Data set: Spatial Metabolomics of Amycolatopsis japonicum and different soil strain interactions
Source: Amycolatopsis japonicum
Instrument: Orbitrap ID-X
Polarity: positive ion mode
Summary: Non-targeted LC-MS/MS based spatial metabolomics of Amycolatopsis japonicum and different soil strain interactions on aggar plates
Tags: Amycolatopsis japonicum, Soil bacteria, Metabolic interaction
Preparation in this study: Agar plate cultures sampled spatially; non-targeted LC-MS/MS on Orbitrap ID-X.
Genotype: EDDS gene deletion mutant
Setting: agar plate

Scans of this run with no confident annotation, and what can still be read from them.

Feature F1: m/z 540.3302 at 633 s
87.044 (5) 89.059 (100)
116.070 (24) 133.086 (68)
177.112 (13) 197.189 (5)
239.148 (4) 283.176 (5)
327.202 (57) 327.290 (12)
Tentative formulas, best first: C25H51NO9P+, score 0.79. Top candidate: [M+H]+ of C25H50NO9P. If C25H51NO9P+: fragments: 327.290 C20H39O3+, 239.148 C10H23O6+, 197.189 C13H25O+, 177.112 C8H17O4+, 133.086 C6H13O3+, 116.070 C5H10NO2+, 89.059 C4H9O2+, 87.044 C4H7O2+.

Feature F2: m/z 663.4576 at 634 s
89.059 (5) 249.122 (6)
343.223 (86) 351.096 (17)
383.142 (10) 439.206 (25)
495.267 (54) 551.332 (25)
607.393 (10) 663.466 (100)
Losses from the precursor: C4H8 to 607.393. Low-mass fragments fit 89.059 C4H9O2+.

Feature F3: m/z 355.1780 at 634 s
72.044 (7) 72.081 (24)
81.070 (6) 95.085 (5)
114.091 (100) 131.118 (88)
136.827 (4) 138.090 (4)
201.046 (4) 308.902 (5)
Tentative formulas, best first: C17H28N2O4P+, score 0.40; C19H23N4O3+, score 0.15. Low-mass fragments fit 131.118 C6H15N2O+, 114.091 C6H12NO+, 95.085 C7H11+, 81.070 C6H9+, 72.081 C4H10N+, 72.044 C3H6NO+.

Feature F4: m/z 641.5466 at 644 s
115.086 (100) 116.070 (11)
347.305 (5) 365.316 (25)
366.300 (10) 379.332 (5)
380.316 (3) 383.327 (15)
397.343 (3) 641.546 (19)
Ion C37H73N2O6+, likely [M+H]+ of C37H72N2O6; structure open. Likely class: Carboxylic acids and derivatives. Estimated probability 0.90.
Peak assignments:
115.086 C5H11N2O+
116.070 C5H10NO2+
347.305 C22H39N2O+
365.316 C22H41N2O2+
366.300 C22H40NO3+
379.332 C23H43N2O2+
383.327 C22H43N2O3+
641.546 C37H73N2O6+ precursor
Ranked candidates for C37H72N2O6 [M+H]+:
CC(C)CCCCCCCCCCCC(CC(=O)NC(CCCN)C(=O)O)OC(=O)CC(O)CCCCCCCCCC(C)C (in silico): 12%
CC(C)CCCCCCCCCCCC(O)CC(=O)NC(CCCN)C(=O)OC(CCCCCCCCCC(C)C)CC(=O)O (in silico): 4%
not listed: 84%

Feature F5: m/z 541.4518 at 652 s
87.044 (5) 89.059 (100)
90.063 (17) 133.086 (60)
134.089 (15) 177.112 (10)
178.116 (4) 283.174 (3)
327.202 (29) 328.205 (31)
Ion C28H62NO8+, likely [M+NH4]+ of C28H58O8; structure open. What was isolated is the M+1 isotope of that ion. Estimated probability 0.80.

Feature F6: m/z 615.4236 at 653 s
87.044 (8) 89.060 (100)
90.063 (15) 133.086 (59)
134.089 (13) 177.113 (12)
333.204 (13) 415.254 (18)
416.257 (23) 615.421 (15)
Low-mass fragments fit 133.086 C6H13O3+, 89.060 C4H9O2+, 87.044 C4H7O2+. Possible markers: 133.086 (polyethylene glycol unit), 89.060 (polyethylene glycol unit).

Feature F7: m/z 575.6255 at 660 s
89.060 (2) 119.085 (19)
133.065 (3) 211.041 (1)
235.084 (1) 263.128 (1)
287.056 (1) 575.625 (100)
Tentative formulas, best first: C39H79N2+, score 0.10. Low-mass fragments fit 119.085 C9H11+, 89.060 C4H9O2+.

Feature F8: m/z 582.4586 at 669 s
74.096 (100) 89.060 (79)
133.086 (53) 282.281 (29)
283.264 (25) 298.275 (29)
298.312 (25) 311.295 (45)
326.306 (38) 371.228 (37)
Tentative composition C30H64NO9+. The call may need more than this one scan. Estimated probability 0.62.
Peak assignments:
89.060 C4H9O2+
133.086 C6H13O3+
298.275 C18H36NO2+
311.295 C20H39O2+
371.228 C16H35O9+

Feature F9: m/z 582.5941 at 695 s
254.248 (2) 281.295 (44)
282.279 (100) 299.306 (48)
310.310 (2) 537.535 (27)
Tentatively N-[2-(hexadecanoylamino)ethyl]octadecanamide, CCCCCCCCCCCCCCCCCC(=O)NCCNC(=O)CCCCCCCCCCCCCCC or a related isomer (C36H72N2O2, [M+NH4]+). Estimated probability 0.65.
Peak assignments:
281.295 C18H37N2+
282.279 C18H36NO+
299.306 C18H39N2O+
537.535 C34H69N2O2+ loss of C2H7N
Ranked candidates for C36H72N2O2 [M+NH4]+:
N-[2-(hexadecanoylamino)ethyl]octadecanamide, CCCCCCCCCCCCCCCCCC(=O)NCCNC(=O)CCCCCCCCCCCCCCC: 65%
not listed: 35%

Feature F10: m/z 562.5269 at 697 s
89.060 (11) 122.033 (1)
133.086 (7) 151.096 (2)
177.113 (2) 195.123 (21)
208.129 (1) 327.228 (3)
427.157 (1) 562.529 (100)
Low-mass fragments fit 151.096 C6H15O4+, 133.086 C6H13O3+, 89.060 C4H9O2+. Possible markers: 133.086 (polyethylene glycol unit), 89.060 (polyethylene glycol unit).

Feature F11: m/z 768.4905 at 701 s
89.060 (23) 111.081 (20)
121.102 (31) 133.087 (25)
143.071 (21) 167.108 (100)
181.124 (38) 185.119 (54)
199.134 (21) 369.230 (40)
Tentative composition C41H70NO12+. This ion alone may not settle the call.

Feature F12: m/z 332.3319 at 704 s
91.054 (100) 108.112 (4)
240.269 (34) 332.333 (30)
Tentatively Benzyl-dimethyl-tetradecylammonium, CCCCCCCCCCCCCC[N+](C)(C)Cc1ccccc1 or a related isomer (C23H42N, [M]+). Likely class: Benzene and substituted derivatives. Estimated probability 0.66.
Peak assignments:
91.054 C7H7+
240.269 C16H34N+ loss of C7H8
332.333 C23H42N+ precursor
Ranked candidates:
Benzyl-dimethyl-tetradecylammonium, CCCCCCCCCCCCCC[N+](C)(C)Cc1ccccc1 as [M]+: 66%
Piptamine(antibiotic), CCCCCCCCCCCCCCCN(C)Cc1ccccc1 as [M+H]+: 4%
not listed: 30%

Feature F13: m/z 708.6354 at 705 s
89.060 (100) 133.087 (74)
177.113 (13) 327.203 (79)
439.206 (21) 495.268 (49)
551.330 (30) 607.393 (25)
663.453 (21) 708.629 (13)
Low-mass fragments fit 89.060 C4H9O2+. Possible markers: 89.060 (polyethylene glycol unit).

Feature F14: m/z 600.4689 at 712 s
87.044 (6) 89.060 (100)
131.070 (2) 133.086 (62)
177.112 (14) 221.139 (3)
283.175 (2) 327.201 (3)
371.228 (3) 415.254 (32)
Likely Polidocanol, CCCCCCCCCCCCOCCOCCOCCOCCOCCOCCOCCOCCOCCO or a close isomer (C30H62O10, [M+NH4]+). Likely class: Organooxygen compounds. Estimated probability 0.86.
Peak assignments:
87.044 C4H7O2+
89.060 C4H9O2+
133.086 C6H13O3+
177.112 C8H17O4+
415.254 C18H39O10+
Ranked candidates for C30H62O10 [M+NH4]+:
Polidocanol, CCCCCCCCCCCCOCCOCCOCCOCCOCCOCCOCCOCCOCCO: 86%
not listed: 14%

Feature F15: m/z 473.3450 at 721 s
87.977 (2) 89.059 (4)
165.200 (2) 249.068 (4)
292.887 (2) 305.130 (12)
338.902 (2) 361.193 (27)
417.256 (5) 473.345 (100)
Tentative composition C24H50NaO7+. This ion alone may not settle the call.

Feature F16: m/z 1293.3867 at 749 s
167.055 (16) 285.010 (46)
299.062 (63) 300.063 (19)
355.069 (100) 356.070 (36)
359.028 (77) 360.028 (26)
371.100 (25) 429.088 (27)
Reads as siloxane background ion. Estimated probability 0.95.

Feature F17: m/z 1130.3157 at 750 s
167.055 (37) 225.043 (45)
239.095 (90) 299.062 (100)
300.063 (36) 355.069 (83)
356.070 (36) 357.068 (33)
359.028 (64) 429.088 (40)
Reads as siloxane background ion. Estimated probability 0.95.

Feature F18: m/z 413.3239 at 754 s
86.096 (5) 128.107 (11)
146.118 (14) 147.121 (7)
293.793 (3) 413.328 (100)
Low-mass fragments fit 146.118 C7H16NO2+, 128.107 C7H14NO+, 86.096 C5H12N+. Possible markers: 86.096 (leucine or isoleucine immonium).

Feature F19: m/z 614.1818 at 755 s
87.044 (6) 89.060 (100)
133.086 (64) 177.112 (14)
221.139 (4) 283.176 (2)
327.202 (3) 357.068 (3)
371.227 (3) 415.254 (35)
Low-mass fragments fit 133.086 C6H13O3+, 89.060 C4H9O2+, 87.044 C4H7O2+. Possible markers: 133.086 (polyethylene glycol unit), 89.060 (polyethylene glycol unit).

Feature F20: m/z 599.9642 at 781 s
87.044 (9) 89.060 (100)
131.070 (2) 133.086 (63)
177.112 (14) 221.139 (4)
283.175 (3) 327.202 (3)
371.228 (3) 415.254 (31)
Low-mass fragments fit 133.086 C6H13O3+, 89.060 C4H9O2+, 87.044 C4H7O2+. Possible markers: 133.086 (polyethylene glycol unit), 89.060 (polyethylene glycol unit).

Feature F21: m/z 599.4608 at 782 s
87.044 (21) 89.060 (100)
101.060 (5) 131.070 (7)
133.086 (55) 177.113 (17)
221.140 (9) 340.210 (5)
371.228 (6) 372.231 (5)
Low-mass fragments fit 133.086 C6H13O3+, 131.070 C6H11O3+, 101.060 C5H9O2+, 89.060 C4H9O2+, 87.044 C4H7O2+. Possible markers: 133.086 (polyethylene glycol unit), 89.060 (polyethylene glycol unit).

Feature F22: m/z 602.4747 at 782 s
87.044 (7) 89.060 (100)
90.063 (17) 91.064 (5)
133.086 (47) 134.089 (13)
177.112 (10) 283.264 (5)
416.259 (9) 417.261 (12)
Likely Polidocanol, CCCCCCCCCCCCOCCOCCOCCOCCOCCOCCOCCOCCOCCO or a close isomer (C30H62O10, [M+NH4]+). Likely class: Organooxygen compounds. What was isolated is the M+2 isotope of that ion. Estimated probability 0.73.

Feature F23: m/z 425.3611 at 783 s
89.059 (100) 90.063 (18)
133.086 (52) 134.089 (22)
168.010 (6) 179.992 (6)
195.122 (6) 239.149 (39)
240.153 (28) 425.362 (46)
Low-mass fragments fit 133.086 C6H13O3+, 89.059 C4H9O2+. Possible markers: 133.086 (polyethylene glycol unit), 89.059 (polyethylene glycol unit).

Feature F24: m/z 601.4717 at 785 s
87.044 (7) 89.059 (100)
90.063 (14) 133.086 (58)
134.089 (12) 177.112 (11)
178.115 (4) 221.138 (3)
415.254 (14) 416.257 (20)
Likely Polidocanol, CCCCCCCCCCCCOCCOCCOCCOCCOCCOCCOCCOCCOCCO or a close isomer (C30H62O10, [M+NH4]+). Likely class: Organooxygen compounds. What was isolated is the M+1 isotope of that ion. Estimated probability 0.77.

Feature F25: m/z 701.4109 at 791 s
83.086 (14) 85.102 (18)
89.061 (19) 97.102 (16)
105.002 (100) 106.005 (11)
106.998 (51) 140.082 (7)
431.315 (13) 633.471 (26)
Tentative composition C42H63KO4P+. This ion alone may not settle the call.

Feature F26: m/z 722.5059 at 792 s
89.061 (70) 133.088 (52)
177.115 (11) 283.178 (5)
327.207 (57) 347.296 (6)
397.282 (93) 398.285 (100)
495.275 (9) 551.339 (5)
Tentative composition C37H72NO12+. The call may need more than this one scan.

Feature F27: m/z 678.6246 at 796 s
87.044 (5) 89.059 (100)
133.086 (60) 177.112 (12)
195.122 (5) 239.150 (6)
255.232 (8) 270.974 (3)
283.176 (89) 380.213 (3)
Low-mass fragments fit 133.086 C6H13O3+, 89.059 C4H9O2+, 87.044 C4H7O2+. Possible markers: 133.086 (polyethylene glycol unit), 89.059 (polyethylene glycol unit).

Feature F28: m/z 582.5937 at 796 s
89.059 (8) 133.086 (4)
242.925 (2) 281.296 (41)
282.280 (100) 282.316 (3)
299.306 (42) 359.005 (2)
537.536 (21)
Tentatively N-[2-(hexadecanoylamino)ethyl]octadecanamide, CCCCCCCCCCCCCCCCCC(=O)NCCNC(=O)CCCCCCCCCCCCCCC or a related isomer (C36H72N2O2, [M+NH4]+). Estimated probability 0.65.
Peak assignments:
281.296 C18H37N2+
282.280 C18H36NO+
299.306 C18H39N2O+
537.536 C34H69N2O2+ loss of C2H7N
Ranked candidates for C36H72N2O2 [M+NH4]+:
N-[2-(hexadecanoylamino)ethyl]octadecanamide, CCCCCCCCCCCCCCCCCC(=O)NCCNC(=O)CCCCCCCCCCCCCCC: 65%
not listed: 35%

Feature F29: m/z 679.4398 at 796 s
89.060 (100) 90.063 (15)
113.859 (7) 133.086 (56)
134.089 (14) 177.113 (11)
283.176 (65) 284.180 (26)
Tentative composition C33H68KO11+. Likely class: Organooxygen compounds. This ion alone may not settle the call. Estimated probability 0.88.
Peak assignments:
89.060 C4H9O2+
133.086 C6H13O3+
177.113 C8H17O4+

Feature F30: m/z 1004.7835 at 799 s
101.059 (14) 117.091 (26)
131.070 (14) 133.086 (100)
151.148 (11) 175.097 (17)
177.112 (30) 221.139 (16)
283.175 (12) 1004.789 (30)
Low-mass fragments fit 151.148 C11H19+, 133.086 C6H13O3+, 131.070 C6H11O3+, 117.091 C6H13O2+, 101.059 C5H9O2+. Possible markers: 133.086 (polyethylene glycol unit).
